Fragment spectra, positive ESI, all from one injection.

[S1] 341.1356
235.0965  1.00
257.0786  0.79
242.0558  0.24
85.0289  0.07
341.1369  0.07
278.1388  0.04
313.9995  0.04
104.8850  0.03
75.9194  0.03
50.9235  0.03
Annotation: By mass alone: 85.0289 C4H5O2+. No confident formula. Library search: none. RT 11.9 min.

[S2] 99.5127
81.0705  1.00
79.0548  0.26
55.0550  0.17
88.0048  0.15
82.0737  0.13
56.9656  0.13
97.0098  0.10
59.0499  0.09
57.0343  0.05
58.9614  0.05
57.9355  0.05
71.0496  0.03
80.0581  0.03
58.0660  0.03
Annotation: No confident formula. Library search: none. RT 13.3 min.

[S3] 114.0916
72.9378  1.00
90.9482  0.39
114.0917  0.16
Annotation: Best ion formula, uncertain: C6H12NO+. Some main peaks are unassigned, so the spectrum may be mixed. RT 10.7 min.

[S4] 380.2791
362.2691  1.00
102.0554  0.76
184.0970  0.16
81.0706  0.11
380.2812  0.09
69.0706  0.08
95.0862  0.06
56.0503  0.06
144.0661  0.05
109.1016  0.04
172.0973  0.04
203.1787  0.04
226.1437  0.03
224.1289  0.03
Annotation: The ion is C22H38NO4+. Confidence 0.99. RT 13.7 min.
Peak formulas, by exact mass: 380.2812 precursor; 184.0970 C9H14NO3+ loss of C13H24O; 144.0661 C6H10NO3+; 102.0554 C4H8NO2+; 95.0862 C7H11+; 81.0706 C6H9+; 69.0706 C5H9+; 56.0503 C3H6N+

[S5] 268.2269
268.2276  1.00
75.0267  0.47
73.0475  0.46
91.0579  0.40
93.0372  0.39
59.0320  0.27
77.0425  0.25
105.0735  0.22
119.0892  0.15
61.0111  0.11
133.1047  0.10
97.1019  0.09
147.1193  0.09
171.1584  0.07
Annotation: The ion is C16H30NO2+. Another ion of the same compound would help confirm this. Some main peaks are unassigned, so the spectrum may be mixed. RT 11.8 min.

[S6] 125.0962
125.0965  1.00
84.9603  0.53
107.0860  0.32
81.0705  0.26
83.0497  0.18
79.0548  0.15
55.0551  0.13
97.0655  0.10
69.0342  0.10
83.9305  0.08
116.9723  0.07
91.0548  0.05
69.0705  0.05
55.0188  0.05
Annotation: The ion is C8H13O+. Confidence 0.99. RT 10.6 min.
Peak formulas, by exact mass: 125.0965 precursor; 107.0860 C8H11+ loss of H2O; 97.0655 C6H9O+ loss of C2H4; 91.0548 C7H7+ loss of CH6O; 83.0497 C5H7O+ loss of C3H6; 81.0705 C6H9+ loss of C2H4O; 79.0548 C6H7+ loss of C2H6O; 69.0705 C5H9+ loss of C3H4O; 69.0342 C4H5O+ loss of C4H8; 55.0551 C4H7+ loss of C4H6O; 55.0188 C3H3O+ loss of C5H10

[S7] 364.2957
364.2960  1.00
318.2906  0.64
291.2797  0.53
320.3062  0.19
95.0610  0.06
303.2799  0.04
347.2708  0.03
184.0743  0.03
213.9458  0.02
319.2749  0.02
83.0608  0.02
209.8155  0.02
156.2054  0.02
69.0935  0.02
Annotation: The ion is C21H38N3O2+. RT 13.0 min.

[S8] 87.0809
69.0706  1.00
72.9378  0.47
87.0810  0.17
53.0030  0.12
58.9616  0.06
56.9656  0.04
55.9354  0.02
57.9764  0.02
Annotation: Mass differences fit H2O to 69.0706. By mass alone: 69.0706 C5H9+. No confident formula. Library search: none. RT 10.7 min.

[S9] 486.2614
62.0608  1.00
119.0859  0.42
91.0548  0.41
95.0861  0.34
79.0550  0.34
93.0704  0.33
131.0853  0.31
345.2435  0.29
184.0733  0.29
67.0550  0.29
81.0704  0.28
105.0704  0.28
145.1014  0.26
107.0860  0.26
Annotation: Mass differences fit C2H8NO4P to 345.2435. Formula candidates: C24H41NO7P+ (91% of fragment height). If right, neutral C24H40NO7P, [M+H]+. Assuming C24H41NO7P+: fragments: 345.2435 C22H33O3+, 184.0733 C5H15NO4P+, 145.1014 C11H13+, 131.0853 C10H11+, 119.0859 C9H11+, 107.0860 C8H11+, 105.0704 C8H9+, 95.0861 C7H11+, 93.0704 C7H9+, 91.0548 C7H7+, 81.0704 C6H9+, 79.0550 C6H7+, 67.0550 C5H7+, 62.0608 C2H8NO+. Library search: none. RT 14.2 min.

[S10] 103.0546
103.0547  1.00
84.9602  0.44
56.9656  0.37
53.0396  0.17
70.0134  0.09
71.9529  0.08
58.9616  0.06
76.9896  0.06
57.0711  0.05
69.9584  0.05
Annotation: Best ion formula, uncertain: C8H7+. Another ion of the same compound would help confirm this. RT 12.7 min.

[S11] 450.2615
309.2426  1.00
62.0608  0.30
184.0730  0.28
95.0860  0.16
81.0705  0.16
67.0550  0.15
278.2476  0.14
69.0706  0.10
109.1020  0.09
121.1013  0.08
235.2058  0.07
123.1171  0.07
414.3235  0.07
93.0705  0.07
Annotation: The ion is C21H41NO7P+. Class: Glycerophospholipids. Confidence 1.00. RT 14.3 min.
Peak formulas, by exact mass: 235.2058 C16H27O+; 184.0730 C9H12O4+•; 123.1171 C9H15+; 121.1013 C9H13+; 109.1020 C8H13+; 95.0860 C7H11+; 93.0705 C7H9+; 81.0705 C6H9+; 69.0706 C5H9+; 67.0550 C5H7+; 62.0608 C2H8NO+

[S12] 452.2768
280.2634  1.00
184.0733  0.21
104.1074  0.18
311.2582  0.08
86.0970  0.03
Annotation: The ion is C21H43NO7P+. RT 13.7 min.

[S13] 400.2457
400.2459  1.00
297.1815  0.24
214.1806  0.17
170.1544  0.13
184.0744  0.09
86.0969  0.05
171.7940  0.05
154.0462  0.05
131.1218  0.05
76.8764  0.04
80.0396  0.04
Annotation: By mass alone: 170.1544 C10H20NO+, 86.0969 C5H12N+. No confident formula. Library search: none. RT 12.8 min.

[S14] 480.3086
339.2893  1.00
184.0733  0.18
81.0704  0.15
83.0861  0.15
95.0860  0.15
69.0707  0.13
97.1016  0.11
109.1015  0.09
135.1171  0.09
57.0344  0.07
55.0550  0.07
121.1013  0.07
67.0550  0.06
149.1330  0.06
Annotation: The ion is C23H47NO7P+. RT 14.2 min.

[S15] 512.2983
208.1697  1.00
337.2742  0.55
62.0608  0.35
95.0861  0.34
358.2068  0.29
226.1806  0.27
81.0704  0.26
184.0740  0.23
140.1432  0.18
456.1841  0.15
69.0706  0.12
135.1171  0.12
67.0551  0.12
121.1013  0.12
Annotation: By mass alone: 135.1171 C10H15+, 121.1013 C9H13+, 95.0861 C7H11+, 81.0704 C6H9+, 69.0706 C5H9+, 62.0608 C2H8NO+. No confident formula. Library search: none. RT 13.5 min.

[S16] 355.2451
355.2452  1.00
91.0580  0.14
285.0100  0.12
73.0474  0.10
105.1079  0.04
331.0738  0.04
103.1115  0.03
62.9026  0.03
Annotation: Reads as siloxane background ion. Confidence 0.95. RT 12.7 min.

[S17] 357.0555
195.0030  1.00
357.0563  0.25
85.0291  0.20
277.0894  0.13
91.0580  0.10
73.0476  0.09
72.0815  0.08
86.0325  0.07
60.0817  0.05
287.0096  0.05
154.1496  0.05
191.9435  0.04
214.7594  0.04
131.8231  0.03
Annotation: Mass differences fit HPO3 to 277.0894, C6H10O5 to 195.0030. By mass alone: 85.0291 C4H5O2+, 72.0815 C4H10N+. No confident formula. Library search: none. RT 13.7 min.

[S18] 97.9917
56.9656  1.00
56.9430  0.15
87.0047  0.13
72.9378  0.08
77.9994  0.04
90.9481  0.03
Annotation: Reads as inorganic or metal-containing ion. Confidence 0.80. RT 11.0 min.

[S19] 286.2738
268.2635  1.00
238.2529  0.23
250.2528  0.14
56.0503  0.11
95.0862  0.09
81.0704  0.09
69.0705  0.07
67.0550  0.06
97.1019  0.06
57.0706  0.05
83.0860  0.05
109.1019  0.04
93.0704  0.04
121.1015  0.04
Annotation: The ion is C17H36NO2+. RT 14.3 min.

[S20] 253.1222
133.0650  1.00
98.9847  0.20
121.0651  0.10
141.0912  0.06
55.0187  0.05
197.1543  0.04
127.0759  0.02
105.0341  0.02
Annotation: C17H17O2+; most likely C17H16O2 as [M+H]+. No structure assigned. Confidence 0.82. RT 14.0 min.
Peak formulas, by exact mass: 133.0650 C9H9O+ loss of C8H8O; 121.0651 C8H9O+ loss of C9H8O; 55.0187 C3H3O+ loss of C14H14O
Structure candidates for C17H16O2 [M+H]+, most likely first: nyasol, C=CC(C=Cc1ccc(O)cc1)c1ccc(O)cc1, p=9%; 6,6a,11,11a-tetrahydro-5H-benzo[a]fluorene-3,9-diol, Oc1ccc2c(c1)CC1c3ccc(O)cc3CCC21, p=3%; none of these, p=88%

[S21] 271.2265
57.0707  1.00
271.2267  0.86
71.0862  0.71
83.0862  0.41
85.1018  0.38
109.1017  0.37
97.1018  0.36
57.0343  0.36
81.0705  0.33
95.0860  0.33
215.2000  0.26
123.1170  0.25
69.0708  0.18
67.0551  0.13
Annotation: Tentatively the lipid MG 13:0 (C16H32O4, [M+H-H2O]+). Confidence 0.54. RT 13.4 min.
Peak formulas, by exact mass: 271.2267 precursor; 123.1170 C9H15+ loss of C7H16O3; 109.1017 C8H13+ loss of C8H18O3; 97.1018 C7H13+ loss of C9H18O3; 95.0860 C7H11+ loss of C9H20O3; 85.1018 C6H13+ loss of C10H18O3; 83.0862 C6H11+ loss of C10H20O3; 81.0705 C6H9+ loss of C10H22O3; 71.0862 C5H11+; 69.0708 C5H9+; 67.0551 C5H7+; 57.0707 C4H9+; 57.0343 C3H5O+

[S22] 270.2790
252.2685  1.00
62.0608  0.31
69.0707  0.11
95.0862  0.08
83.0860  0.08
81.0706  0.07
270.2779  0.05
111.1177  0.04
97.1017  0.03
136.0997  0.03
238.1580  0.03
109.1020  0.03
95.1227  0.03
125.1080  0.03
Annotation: C17H36NO+; most likely C17H35NO as [M+H]+. No structure assigned. RT 10.9 min.

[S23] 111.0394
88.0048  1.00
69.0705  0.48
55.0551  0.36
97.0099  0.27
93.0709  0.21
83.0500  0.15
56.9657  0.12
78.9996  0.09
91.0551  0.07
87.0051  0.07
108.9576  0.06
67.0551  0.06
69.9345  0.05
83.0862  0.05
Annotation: No confident formula. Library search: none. RT 11.7 min.

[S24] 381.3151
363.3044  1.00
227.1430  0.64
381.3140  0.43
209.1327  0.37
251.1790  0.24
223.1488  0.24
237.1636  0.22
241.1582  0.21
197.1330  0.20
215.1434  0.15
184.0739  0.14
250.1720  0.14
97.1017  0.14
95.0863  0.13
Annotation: The ion is C27H41O+. RT 13.7 min.

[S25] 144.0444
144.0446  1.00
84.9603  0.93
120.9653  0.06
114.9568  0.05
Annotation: The ion is C9H6NO+. This scan alone may not settle the call. RT 11.6 min.

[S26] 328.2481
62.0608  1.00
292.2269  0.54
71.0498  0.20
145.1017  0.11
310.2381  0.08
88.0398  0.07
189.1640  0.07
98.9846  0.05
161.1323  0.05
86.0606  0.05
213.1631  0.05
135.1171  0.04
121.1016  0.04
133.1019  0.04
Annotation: Tentatively the lipid NAE 16:2;O2 (C18H33NO4, [M+H]+). Confidence 0.65. RT 11.3 min.
Peak formulas, by exact mass: 310.2381 C18H32NO3+ loss of H2O; 161.1323 C12H17+ loss of C6H17NO4; 145.1017 C11H13+ loss of C7H21NO4; 135.1171 C10H15+ loss of C8H19NO4; 133.1019 C10H13+ loss of C8H21NO4; 121.1016 C9H13+; 88.0398 C3H6NO2+; 86.0606 C4H8NO+; 71.0498 C4H7O+; 62.0608 C2H8NO+

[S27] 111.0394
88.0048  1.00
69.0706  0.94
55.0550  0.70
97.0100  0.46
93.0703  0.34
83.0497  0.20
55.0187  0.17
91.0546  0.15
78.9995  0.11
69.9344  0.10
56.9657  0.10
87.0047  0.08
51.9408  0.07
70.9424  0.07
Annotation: No confident formula. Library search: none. RT 10.9 min.

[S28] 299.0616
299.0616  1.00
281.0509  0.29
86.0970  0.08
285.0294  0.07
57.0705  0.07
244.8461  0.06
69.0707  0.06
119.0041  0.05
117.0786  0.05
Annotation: By mass alone: 86.0970 C5H12N+, 69.0707 C5H9+, 57.0705 C4H9+. No confident formula. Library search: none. RT 13.3 min.

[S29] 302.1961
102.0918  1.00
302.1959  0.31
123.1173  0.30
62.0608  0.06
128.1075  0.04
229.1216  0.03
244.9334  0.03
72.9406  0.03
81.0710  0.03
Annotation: Tentatively CC1(C)CC(OC(=O)CCC(=O)O)CC(C)(C)N1CCO or a related isomer (C15H27NO5, [M+H]+). Confidence 0.52. RT 12.5 min.
Peak formulas, by exact mass: 302.1959 precursor; 123.1173 C9H15+ loss of C6H13NO5; 102.0918 C5H12NO+; 62.0608 C2H8NO+
Structure candidates for C15H27NO5 [M+H]+, most likely first: CC1(C)CC(OC(=O)CCC(=O)O)CC(C)(C)N1CCO, p=38%; CC1(C)CC(O)CC(C)(C)N1CCOC(=O)CCC(=O)O, p=5%; CCON1C(C)(C)CC(OC(=O)CCC(=O)O)CC1(C)C, p=4%; CC(O)N1C(C)(C)CC(OC(=O)CCC(=O)O)CC1(C)C, p=3%; none of these, p=50%

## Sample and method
Sample origin: Caenorhabditis elegans
Acquired on: Q Exactive HF
Study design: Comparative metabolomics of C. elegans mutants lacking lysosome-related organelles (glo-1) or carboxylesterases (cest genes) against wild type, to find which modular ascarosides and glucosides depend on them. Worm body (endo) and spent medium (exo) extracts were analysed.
Run details: method: MS2 acquisition: top5; material: worm body (endo-metabolome); genotype: glo-1 null mutant
Dataset: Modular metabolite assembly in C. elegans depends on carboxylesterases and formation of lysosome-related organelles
